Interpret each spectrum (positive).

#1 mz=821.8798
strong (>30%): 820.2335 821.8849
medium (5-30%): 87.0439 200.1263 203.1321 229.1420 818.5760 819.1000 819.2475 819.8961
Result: Fragments with one fitting formula: 87.0439 C4H7O2+. Formula: undetermined. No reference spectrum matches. Observed at 10.7 min.

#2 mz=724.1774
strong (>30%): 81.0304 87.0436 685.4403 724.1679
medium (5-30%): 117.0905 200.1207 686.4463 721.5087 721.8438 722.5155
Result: Fragments with one fitting formula: 117.0905 C6H13O2+, 87.0436 C4H7O2+. Formula: undetermined. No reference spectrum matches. Observed at 10.8 min.

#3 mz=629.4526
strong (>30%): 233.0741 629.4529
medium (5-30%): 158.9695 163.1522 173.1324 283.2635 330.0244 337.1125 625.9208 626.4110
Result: Ion formula probably C37H61N2O6+. This scan alone may not settle the call. Observed at 10.8 min.

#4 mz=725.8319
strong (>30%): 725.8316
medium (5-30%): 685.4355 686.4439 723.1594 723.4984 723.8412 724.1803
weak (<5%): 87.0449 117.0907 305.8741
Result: Fragments with one fitting formula: 117.0907 C6H13O2+. Formula: undetermined. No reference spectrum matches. Observed at 10.8 min.

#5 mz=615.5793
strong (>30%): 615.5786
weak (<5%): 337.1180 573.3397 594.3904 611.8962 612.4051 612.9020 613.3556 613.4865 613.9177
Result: Ion formula probably C38H76N2NaO2+. Another ion of the same compound would help confirm this. Observed at 10.8 min.

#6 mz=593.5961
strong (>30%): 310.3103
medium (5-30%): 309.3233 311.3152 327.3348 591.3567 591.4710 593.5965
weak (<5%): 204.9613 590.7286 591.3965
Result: Tentatively CCCCCCCCCCCCCCCCCC(=O)NCCNC(=O)CCCCCCCCCCCCCCCCC or a related isomer (C38H76N2O2, [M+H]+). This scan alone may not settle the call. (p = 0.62). Observed at 10.9 min.
Peak formulas, by exact mass: 310.3103 C20H40NO+; 593.5965 precursor
Candidates for C38H76N2O2 [M+H]+, with the chance of each: CCCCCCCCCCCCCCCCCC(=O)NCCNC(=O)CCCCCCCCCCCCCCCCC, p=62%; CC(C)CCCCCCCCCCCCCCC(=O)NCCNC(=O)CCCCCCCCCCCCCCC(C)C, p=6%; not listed, p=32%

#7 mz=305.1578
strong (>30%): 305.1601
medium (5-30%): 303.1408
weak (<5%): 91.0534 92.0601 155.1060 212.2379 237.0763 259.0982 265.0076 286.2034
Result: Fragments with one fitting formula: 155.1060 C9H15O2+, 91.0534 C7H7+. Formula: undetermined. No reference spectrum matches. Observed at 11.0 min.

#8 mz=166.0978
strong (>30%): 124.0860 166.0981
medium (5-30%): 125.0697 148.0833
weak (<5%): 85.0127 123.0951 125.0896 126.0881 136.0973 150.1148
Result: C8H12N3O+; most likely C8H11N3O as [M+H]+. No structure assigned. This scan alone may not settle the call. (p = 0.82). Observed at 11.0 min.
Peak formulas, by exact mass: 124.0860 C6H10N3+ (C2H2O lost); 125.0697 C6H9N2O+ (C2H3N lost); 166.0981 precursor
Candidates for C8H11N3O [M+H]+, with the chance of each: CC(=O)Nc1ccc(C)c(N)n1 (in silico), p=8%; CC(=O)Nc1cc(C)cc(N)n1 (in silico), p=3%; CC(=O)Nc1nc(N)ccc1C (in silico), p=3%; not listed, p=86%

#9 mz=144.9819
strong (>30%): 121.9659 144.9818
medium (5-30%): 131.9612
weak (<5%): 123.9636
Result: Likely inorganic or metal-containing ion. (p = 0.80). Observed at 11.0 min.

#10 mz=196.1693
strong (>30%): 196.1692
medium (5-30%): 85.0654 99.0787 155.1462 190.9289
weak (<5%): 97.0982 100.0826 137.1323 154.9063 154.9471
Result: Ion formula probably C12H22NO+. Observed at 11.1 min.

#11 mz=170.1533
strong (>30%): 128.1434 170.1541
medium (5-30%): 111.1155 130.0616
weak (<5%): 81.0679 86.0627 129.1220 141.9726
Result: C10H20NO+; most likely C10H19NO as [M+H]+. No structure assigned. This scan alone may not settle the call. (p = 0.89). Observed at 11.1 min.
Peak formulas, by exact mass: 111.1155 C8H15+ (C2H5NO lost); 128.1434 C8H18N+ (C2H2O lost); 170.1541 precursor
Candidates for C10H19NO [M+H]+, with the chance of each: N-oct-7-enylacetamide, C=CCCCCCCNC(C)=O, p=10%; not listed, p=90%

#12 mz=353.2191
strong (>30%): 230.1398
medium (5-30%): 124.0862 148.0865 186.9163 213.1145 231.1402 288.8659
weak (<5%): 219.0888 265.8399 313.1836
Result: Fragments with one fitting formula: 148.0865 C8H10N3+, 124.0862 C6H10N3+. Formula: undetermined. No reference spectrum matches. Observed at 11.1 min.

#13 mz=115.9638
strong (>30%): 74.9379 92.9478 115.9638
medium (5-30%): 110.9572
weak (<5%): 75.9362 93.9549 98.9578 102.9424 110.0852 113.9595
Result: Likely inorganic or metal-containing ion. (p = 0.80). Observed at 11.1 min.

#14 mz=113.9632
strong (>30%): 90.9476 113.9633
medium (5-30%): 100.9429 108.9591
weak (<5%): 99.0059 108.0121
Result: Likely inorganic or metal-containing ion. (p = 0.80). Observed at 11.1 min.

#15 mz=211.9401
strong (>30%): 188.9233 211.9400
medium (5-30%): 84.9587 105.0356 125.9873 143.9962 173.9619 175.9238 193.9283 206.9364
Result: Likely inorganic or metal-containing ion. (p = 0.65). Observed at 11.2 min.

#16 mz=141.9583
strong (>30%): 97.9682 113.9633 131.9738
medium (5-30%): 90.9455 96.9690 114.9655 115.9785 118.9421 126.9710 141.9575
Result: Likely inorganic or metal-containing ion. (p = 0.80). Observed at 11.2 min.

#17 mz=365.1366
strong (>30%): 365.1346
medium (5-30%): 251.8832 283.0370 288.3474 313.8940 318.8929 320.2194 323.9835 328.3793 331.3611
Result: The ion is C20H22NaO5+. Another ion of the same compound would help confirm this. Observed at 11.4 min.

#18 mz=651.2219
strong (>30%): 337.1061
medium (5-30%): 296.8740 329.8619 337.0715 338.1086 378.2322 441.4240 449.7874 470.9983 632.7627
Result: Ion formula probably C36H36NaO10+. This scan alone may not settle the call. (p = 0.80). Observed at 11.5 min.
Peak formulas, by exact mass: 337.1061 C20H17O5+

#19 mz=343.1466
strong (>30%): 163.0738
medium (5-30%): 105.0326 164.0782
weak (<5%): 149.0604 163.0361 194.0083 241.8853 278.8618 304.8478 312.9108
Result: Ion formula probably C19H23N2O2S+. This scan alone may not settle the call. Observed at 11.5 min.

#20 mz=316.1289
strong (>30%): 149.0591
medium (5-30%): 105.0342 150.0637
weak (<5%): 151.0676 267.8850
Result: Formula candidates: C16H18N3O4+ (score 0.22, explains 41%). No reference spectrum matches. Observed at 11.5 min.

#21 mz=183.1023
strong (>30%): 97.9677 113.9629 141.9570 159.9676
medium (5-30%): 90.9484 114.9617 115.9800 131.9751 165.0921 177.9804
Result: Likely inorganic or metal-containing ion. (p = 0.80). Observed at 11.5 min.

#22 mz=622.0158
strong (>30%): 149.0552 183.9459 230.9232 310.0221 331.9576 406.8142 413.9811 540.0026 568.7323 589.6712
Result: Likely inorganic or metal-containing ion. (p = 0.65). Observed at 11.6 min.

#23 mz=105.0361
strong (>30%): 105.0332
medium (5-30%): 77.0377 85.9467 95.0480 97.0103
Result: Ion formula probably C7H5O+. Observed at 11.7 min.

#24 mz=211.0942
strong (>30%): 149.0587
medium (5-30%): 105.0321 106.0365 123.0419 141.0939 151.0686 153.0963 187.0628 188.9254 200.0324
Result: Ion formula probably C9H16NaO4+. This scan alone may not settle the call. Observed at 11.8 min.

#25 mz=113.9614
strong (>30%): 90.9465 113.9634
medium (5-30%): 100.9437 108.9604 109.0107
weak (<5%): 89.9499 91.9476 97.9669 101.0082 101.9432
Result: Likely inorganic or metal-containing ion. (p = 0.80). Observed at 11.8 min.

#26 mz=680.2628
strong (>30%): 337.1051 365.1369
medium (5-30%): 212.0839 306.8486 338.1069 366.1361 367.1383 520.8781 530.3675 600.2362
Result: Formula candidates: C35H42N3O9S+ (score 0.08, explains 59%). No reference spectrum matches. Observed at 11.8 min.

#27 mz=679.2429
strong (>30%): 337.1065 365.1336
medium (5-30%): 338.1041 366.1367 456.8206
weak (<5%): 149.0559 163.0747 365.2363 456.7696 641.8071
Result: C35H35N8O5S+; most likely C35H34N8O5S as [M+H]+. No structure assigned. This scan alone may not settle the call. (p = 0.70). Observed at 11.9 min.
Peak formulas, by exact mass: 338.1041 C16H20NO5S+
Candidates for C35H34N8O5S [M+H]+, with the chance of each: [C-]#[N+]C(=Cc1cc2c(s1)-c1ccc(N(C)CCOC(=O)NCc3ccc(COc4nc(N)nc5nc[nH]c45)cc3)cc1C2(C)C)C(=O)OC, p=19%; COC(=O)C(C#N)=Cc1cc2c(s1)-c1ccc(N(C)CCOC(=O)NCc3ccc(COc4nc(N)nc5nc[nH]c45)cc3)cc1C2(C)C, p=10%; not listed, p=71%

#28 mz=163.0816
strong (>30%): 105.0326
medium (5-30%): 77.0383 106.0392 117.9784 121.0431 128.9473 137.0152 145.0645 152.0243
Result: Formula: undetermined. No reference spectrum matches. Observed at 11.9 min.

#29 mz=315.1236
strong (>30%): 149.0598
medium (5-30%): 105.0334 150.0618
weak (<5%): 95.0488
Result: [M+H]+ of C18H18O5; probably Diethylene glycol dibenzoate, O=C(OCCOCCOC(=O)c1ccccc1)c1ccccc1 or a near isomer. (p = 0.89). Observed at 11.9 min.
Peak formulas, by exact mass: 105.0334 C7H5O+; 149.0598 C9H9O2+ (C9H10O3 lost)
Candidates for C18H18O5 [M+H]+, with the chance of each: Diethylene glycol dibenzoate, O=C(OCCOCCOC(=O)c1ccccc1)c1ccccc1, p=42%; not listed, p=58%

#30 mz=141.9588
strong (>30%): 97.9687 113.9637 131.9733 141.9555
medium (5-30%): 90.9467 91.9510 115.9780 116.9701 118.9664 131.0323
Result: Likely inorganic or metal-containing ion. (p = 0.80). Observed at 12.1 min.

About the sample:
Species: Homo sapiens
Acquired on: maXis
Preparation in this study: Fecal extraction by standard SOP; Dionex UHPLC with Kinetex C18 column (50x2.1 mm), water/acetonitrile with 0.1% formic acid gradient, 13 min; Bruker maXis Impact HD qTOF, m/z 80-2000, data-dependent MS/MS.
Material: feces
Data set: Danone fermentation study
Tags: fecal, fermentation, fermented foods
